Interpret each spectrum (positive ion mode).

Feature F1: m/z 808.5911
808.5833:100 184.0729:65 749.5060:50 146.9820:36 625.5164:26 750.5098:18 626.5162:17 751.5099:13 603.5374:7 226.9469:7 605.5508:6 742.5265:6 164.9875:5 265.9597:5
Likely the lipid PC 38:5 (C46H82NO8P, [M+H]+). This scan alone may not settle the call. (p = 0.87). RT 40.8 min.
Annotated peaks: 146.9820 = C4H4O4P+; 603.5374 = C39H71O4+; 605.5508 = C39H73O4+; 749.5060 = C43H74O8P+; 808.5833 = C46H83NO8P+ precursor

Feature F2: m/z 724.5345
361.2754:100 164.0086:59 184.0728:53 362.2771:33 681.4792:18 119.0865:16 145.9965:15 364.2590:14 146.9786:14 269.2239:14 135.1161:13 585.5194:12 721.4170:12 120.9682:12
C41H75NO7P+; most likely C41H74NO7P as [M+H]+. No structure assigned. Class: Glycerophospholipids. (p = 0.95). RT 40.8 min.
Annotated peaks: 119.0865 = C9H11+; 120.9682 = C2H2O4P+; 135.1161 = C10H15+; 164.0086 = C4H7NO4P+; 184.0728 = C5H15NO4P+; 269.2239 = C20H29+; 681.4792 = C39H70O7P+

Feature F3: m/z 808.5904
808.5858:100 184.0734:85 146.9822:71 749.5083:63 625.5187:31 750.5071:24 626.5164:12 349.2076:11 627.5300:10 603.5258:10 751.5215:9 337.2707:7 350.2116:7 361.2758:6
Likely the lipid PC 38:5 (C46H82NO8P, [M+H]+). This scan alone may not settle the call. (p = 0.87). RT 40.8 min.
Annotated peaks: 146.9822 = C4H4O4P+; 337.2707 = C21H37O3+; 749.5083 = C43H74O8P+; 750.5071 = C42H73NO8P+; 751.5215 = C43H76O8P+; 808.5858 = C46H83NO8P+ precursor

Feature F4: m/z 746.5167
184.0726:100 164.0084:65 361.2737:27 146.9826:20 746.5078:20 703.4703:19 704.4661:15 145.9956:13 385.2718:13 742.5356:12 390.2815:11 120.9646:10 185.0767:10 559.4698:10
Ion formula probably C41H74NNaO7P+. This ion alone may not settle the call. (p = 0.84). RT 40.8 min.
Annotated peaks: 145.9956 = C2H6NNaO3P+; 703.4703 = C39H69NaO7P+; 704.4661 = C38H68NNaO7P+; 746.5078 = C41H74NNaO7P+ precursor

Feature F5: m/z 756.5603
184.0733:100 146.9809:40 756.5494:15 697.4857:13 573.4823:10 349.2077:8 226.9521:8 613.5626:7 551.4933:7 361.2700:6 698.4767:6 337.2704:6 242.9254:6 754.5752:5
C42H79NO8P+; most likely C42H78NO8P as [M+H]+. No structure assigned. This scan alone may not settle the call. (p = 0.77). RT 40.8 min.
Annotated peaks: 337.2704 = C21H37O3+; 361.2700 = C23H37O3+; 697.4857 = C39H70O8P+; 698.4767 = C38H69NO8P+; 756.5494 = C42H79NO8P+ precursor

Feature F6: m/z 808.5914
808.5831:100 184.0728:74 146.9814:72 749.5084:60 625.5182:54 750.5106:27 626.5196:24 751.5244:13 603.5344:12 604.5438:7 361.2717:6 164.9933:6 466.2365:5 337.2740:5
Likely the lipid PC 38:5 (C46H82NO8P, [M+H]+). This scan alone may not settle the call. (p = 0.87). RT 40.8 min.
Annotated peaks: 164.9933 = C4H6O5P+; 337.2740 = C21H37O3+; 361.2717 = C23H37O3+; 603.5344 = C39H71O4+; 749.5084 = C43H74O8P+; 751.5244 = C43H76O8P+; 808.5831 = C46H83NO8P+ precursor

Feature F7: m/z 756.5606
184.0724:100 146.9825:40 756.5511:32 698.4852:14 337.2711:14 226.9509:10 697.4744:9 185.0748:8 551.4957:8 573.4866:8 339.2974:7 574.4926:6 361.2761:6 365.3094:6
C42H79NO8P+; most likely C42H78NO8P as [M+H]+. No structure assigned. This scan alone may not settle the call. (p = 0.73). RT 40.8 min.
Annotated peaks: 146.9825 = C4H4O4P+; 184.0724 = C5H15NO4P+; 337.2711 = C21H37O3+; 573.4866 = C37H65O4+; 697.4744 = C39H70O8P+; 756.5511 = C42H79NO8P+ precursor

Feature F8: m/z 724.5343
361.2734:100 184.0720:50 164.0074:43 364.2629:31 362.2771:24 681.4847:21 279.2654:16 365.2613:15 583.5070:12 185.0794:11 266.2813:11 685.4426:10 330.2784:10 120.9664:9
C41H75NO7P+; most likely C41H74NO7P as [M+H]+. No structure assigned. Class: Glycerophospholipids. (p = 0.96). RT 40.9 min.
Annotated peaks: 120.9664 = C2H2O4P+; 184.0720 = C5H15NO4P+; 185.0794 = C9H13O4+; 266.2813 = C18H36N+; 279.2654 = C19H35O+; 330.2784 = C22H36NO+; 361.2734 = C23H37O3+; 583.5070 = C39H67O3+; 681.4847 = C39H70O7P+

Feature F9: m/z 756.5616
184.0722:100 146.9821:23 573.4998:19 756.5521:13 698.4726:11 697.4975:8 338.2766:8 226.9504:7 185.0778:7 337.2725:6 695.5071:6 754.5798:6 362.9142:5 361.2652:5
C42H79NO8P+; most likely C42H78NO8P as [M+H]+. No structure assigned. This scan alone may not settle the call. (p = 0.73). RT 40.9 min.
Annotated peaks: 146.9821 = C4H4O4P+; 184.0722 = C5H15NO4P+; 337.2725 = C21H37O3+; 698.4726 = C38H69NO8P+; 756.5521 = C42H79NO8P+ precursor

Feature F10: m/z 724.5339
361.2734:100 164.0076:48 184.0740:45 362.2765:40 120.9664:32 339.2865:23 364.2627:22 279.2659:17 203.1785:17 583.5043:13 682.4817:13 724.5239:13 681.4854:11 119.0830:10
C41H75NO7P+; most likely C41H74NO7P as [M+H]+. No structure assigned. Class: Glycerophospholipids. (p = 0.95). RT 40.9 min.
Annotated peaks: 120.9664 = C2H2O4P+; 203.1785 = C15H23+; 279.2659 = C19H35O+; 339.2865 = C21H39O3+; 361.2734 = C23H37O3+; 583.5043 = C39H67O3+; 681.4854 = C39H70O7P+; 682.4817 = C38H69NO7P+; 724.5239 = C41H75NO7P+ precursor

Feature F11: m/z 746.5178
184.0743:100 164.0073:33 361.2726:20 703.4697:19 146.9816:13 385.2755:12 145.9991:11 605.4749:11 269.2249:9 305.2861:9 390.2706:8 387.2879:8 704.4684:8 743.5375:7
Ion formula probably C41H74NNaO7P+. This ion alone may not settle the call. (p = 0.78). RT 40.9 min.
Annotated peaks: 146.9816 = C2H5NaO4P+; 164.0073 = C2H8NNaO4P+; 305.2861 = C21H37O+; 390.2706 = C18H42NNaO4P+; 703.4697 = C39H69NaO7P+; 704.4684 = C38H68NNaO7P+

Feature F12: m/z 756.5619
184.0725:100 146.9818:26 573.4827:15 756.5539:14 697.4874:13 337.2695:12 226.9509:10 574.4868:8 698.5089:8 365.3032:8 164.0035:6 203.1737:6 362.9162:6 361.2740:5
Ion formula probably C42H79NO8P+. This scan alone may not settle the call. (p = 0.72). RT 40.9 min.
Annotated peaks: 146.9818 = C4H4O4P+; 184.0725 = C5H15NO4P+; 337.2695 = C21H37O3+; 361.2740 = C23H37O3+; 365.3032 = C23H41O3+; 698.5089 = C39H73NO7P+; 756.5539 = C42H79NO8P+ precursor

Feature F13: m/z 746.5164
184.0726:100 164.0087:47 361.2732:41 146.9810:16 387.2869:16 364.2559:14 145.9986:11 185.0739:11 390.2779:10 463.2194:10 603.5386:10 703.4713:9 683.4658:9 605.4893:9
Ion formula probably C41H74NNaO7P+. Class: Glycerophospholipids. This ion alone may not settle the call. (p = 0.85). RT 40.9 min.
Annotated peaks: 146.9810 = C2H5NaO4P+; 463.2194 = C23H37NaO6P+; 603.5386 = C39H71O4+; 703.4713 = C39H69NaO7P+

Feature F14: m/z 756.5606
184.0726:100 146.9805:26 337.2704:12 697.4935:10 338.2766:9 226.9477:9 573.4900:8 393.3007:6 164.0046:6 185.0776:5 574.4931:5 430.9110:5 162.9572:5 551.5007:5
C42H79NO8P+; most likely C42H78NO8P as [M+H]+. No structure assigned. Class: Glycerophospholipids. (p = 0.75). RT 40.9 min.
Annotated peaks: 184.0726 = C5H15NO4P+; 337.2704 = C21H37O3+; 393.3007 = C24H41O4+; 551.5007 = C35H67O4+; 573.4900 = C37H65O4+

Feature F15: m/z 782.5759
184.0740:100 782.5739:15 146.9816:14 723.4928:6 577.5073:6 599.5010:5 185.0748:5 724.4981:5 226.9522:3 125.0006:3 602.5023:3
The ion is C42H82NNaO8P+. Class: Glycerophospholipids. This scan alone may not settle the call. (p = 0.93). RT 40.9 min.
Annotated peaks: 146.9816 = C2H5NaO4P+; 723.4928 = C39H73NaO8P+

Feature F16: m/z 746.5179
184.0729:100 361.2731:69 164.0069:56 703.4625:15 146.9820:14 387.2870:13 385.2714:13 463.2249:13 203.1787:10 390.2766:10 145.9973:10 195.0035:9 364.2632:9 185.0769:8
Ion formula probably C41H74NNaO7P+. Class: Glycerophospholipids. This ion alone may not settle the call. (p = 0.89). RT 40.9 min.
Annotated peaks: 145.9973 = C2H6NNaO3P+; 164.0069 = C2H8NNaO4P+; 463.2249 = C23H37NaO6P+; 703.4625 = C39H69NaO7P+

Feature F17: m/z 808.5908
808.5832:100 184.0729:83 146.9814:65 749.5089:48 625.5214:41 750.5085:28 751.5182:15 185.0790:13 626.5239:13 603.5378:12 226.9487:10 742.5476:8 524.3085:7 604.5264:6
Likely the lipid PC 38:5 (C46H82NO8P, [M+H]+). This scan alone may not settle the call. (p = 0.82). RT 41.0 min.
Annotated peaks: 524.3085 = C28H47NO6P+; 603.5378 = C39H71O4+; 742.5476 = C45H77NO5P+; 749.5089 = C43H74O8P+; 750.5085 = C42H73NO8P+; 751.5182 = C43H76O8P+; 808.5832 = C46H83NO8P+ precursor

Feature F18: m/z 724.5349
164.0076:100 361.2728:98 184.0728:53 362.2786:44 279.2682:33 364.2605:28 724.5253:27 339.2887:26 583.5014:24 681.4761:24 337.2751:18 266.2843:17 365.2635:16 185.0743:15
The ion is C41H75NO7P+. Class: Glycerophospholipids. (p = 1.00). RT 41.0 min.
Annotated peaks: 184.0728 = C5H15NO4P+; 266.2843 = C18H36N+; 279.2682 = C19H35O+; 339.2887 = C21H39O3+; 361.2728 = C23H37O3+; 681.4761 = C39H70O7P+; 724.5253 = C41H75NO7P+ precursor

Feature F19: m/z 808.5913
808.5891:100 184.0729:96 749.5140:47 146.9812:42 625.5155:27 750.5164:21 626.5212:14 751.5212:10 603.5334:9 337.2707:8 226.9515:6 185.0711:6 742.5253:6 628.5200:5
Likely the lipid PC 38:5 (C46H82NO8P, [M+H]+). This scan alone may not settle the call. (p = 0.80). RT 41.0 min.
Annotated peaks: 337.2707 = C21H37O3+; 603.5334 = C39H71O4+; 749.5140 = C43H74O8P+; 808.5891 = C46H83NO8P+ precursor

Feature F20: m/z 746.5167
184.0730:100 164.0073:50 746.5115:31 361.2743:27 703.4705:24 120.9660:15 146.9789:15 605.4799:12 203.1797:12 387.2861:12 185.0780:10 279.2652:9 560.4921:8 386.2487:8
Ion formula probably C41H74NNaO7P+. Class: Glycerophospholipids. This ion alone may not settle the call. (p = 0.88). RT 41.0 min.
Annotated peaks: 164.0073 = C2H8NNaO4P+; 203.1797 = C15H23+; 703.4705 = C39H69NaO7P+; 746.5115 = C41H74NNaO7P+ precursor

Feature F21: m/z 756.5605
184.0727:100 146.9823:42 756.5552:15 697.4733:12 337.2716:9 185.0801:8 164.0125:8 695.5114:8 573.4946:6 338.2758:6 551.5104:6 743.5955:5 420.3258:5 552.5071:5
A weak lead: PC 34:3, C42H78NO8P, [M+H]+. This scan alone may not settle the call. (p = 0.61). RT 41.0 min.
Annotated peaks: 146.9823 = C4H4O4P+; 184.0727 = C5H15NO4P+; 185.0801 = C9H13O4+; 337.2716 = C21H37O3+; 551.5104 = C39H67O+; 552.5071 = C38H66NO+; 697.4733 = C39H70O8P+; 756.5552 = C42H79NO8P+ precursor

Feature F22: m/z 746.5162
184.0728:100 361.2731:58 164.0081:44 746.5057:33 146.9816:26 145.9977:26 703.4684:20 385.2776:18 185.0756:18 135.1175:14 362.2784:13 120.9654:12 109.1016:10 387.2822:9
Ion formula probably C41H74NNaO7P+. Class: Glycerophospholipids. This ion alone may not settle the call. (p = 0.85). RT 41.0 min.
Annotated peaks: 109.1016 = C8H13+; 135.1175 = C10H15+; 145.9977 = C2H6NNaO3P+; 146.9816 = C2H5NaO4P+; 164.0081 = C2H8NNaO4P+; 703.4684 = C39H69NaO7P+; 746.5057 = C41H74NNaO7P+ precursor

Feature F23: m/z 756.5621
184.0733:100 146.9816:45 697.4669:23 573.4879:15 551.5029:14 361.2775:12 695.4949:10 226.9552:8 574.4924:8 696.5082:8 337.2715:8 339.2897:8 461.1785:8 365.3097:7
A weak lead: PC 34:3, C42H78NO8P, [M+H]+. This scan alone may not settle the call. (p = 0.57). RT 41.1 min.
Annotated peaks: 337.2715 = C21H37O3+; 339.2897 = C21H39O3+; 551.5029 = C35H67O4+; 573.4879 = C37H65O4+; 695.4949 = C40H72O7P+

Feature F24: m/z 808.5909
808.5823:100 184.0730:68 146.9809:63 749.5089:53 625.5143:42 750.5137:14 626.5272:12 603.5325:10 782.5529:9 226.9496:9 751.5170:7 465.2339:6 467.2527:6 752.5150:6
A weak lead: PC 38:5, C46H82NO8P, [M+H]+. (p = 0.58). RT 41.1 min.
Annotated peaks: 467.2527 = C25H40O6P+; 603.5325 = C39H71O4+; 749.5089 = C43H74O8P+; 751.5170 = C43H76O8P+; 752.5150 = C42H75NO8P+; 808.5823 = C46H83NO8P+ precursor

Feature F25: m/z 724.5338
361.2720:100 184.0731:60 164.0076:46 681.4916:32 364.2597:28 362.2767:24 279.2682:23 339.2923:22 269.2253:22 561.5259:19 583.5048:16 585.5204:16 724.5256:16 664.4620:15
C41H75NO7P+; most likely C41H74NO7P as [M+H]+. No structure assigned. Class: Glycerophospholipids. (p = 0.95). RT 41.1 min.
Annotated peaks: 269.2253 = C20H29+; 279.2682 = C19H35O+; 361.2720 = C23H37O3+; 561.5259 = C37H69O3+; 583.5048 = C39H67O3+; 664.4620 = C38H67NO6P+; 724.5256 = C41H75NO7P+ precursor

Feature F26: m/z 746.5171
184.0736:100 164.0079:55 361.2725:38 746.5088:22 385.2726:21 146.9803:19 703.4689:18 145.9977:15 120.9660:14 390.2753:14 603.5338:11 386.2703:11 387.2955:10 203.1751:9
Ion formula probably C41H74NNaO7P+. Class: Glycerophospholipids. This ion alone may not settle the call. (p = 0.86). RT 41.1 min.
Annotated peaks: 145.9977 = C2H6NNaO3P+; 146.9803 = C2H5NaO4P+; 164.0079 = C2H8NNaO4P+; 386.2703 = C24H36NO3+; 387.2955 = C20H45NaO3P+; 703.4689 = C39H69NaO7P+; 746.5088 = C41H74NNaO7P+ precursor

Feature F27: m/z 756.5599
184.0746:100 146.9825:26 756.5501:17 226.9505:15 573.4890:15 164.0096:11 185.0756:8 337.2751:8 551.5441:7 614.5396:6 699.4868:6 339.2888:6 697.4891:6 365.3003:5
Ion formula probably C42H79NO8P+. (p = 0.58). RT 41.2 min.
Annotated peaks: 146.9825 = C4H4O4P+; 164.0096 = C4H7NO4P+; 339.2888 = C21H39O3+; 365.3003 = C23H41O3+; 551.5441 = C36H71O3+; 573.4890 = C37H65O4+; 699.4868 = C39H72O8P+; 756.5501 = C42H79NO8P+ precursor

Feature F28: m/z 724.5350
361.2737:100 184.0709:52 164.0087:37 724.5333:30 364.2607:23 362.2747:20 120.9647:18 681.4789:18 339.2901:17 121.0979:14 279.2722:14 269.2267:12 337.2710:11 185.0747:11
C41H75NO7P+; most likely C41H74NO7P as [M+H]+. No structure assigned. Class: Glycerophospholipids. (p = 0.94). RT 41.3 min.
Annotated peaks: 164.0087 = C4H7NO4P+; 184.0709 = C5H15NO4P+; 269.2267 = C20H29+; 337.2710 = C21H37O3+; 339.2901 = C21H39O3+; 361.2737 = C23H37O3+; 681.4789 = C39H70O7P+; 724.5333 = C41H75NO7P+ precursor

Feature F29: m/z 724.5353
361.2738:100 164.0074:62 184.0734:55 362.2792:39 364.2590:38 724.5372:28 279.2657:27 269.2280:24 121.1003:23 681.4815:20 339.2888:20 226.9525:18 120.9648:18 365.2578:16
C41H75NO7P+; most likely C41H74NO7P as [M+H]+. No structure assigned. Class: Glycerophospholipids. (p = 0.94). RT 41.3 min.
Annotated peaks: 121.1003 = C9H13+; 269.2280 = C20H29+; 279.2657 = C19H35O+; 339.2888 = C21H39O3+; 361.2738 = C23H37O3+; 681.4815 = C39H70O7P+

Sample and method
Organism or sample type: Homo sapiens
Mass spectrometer: maXis
This injection: clinical group: cystic fibrosis; method: maXis instrument, HPLC; material: sputum
Title: CF sputum HPLC CF v non-CF maxis
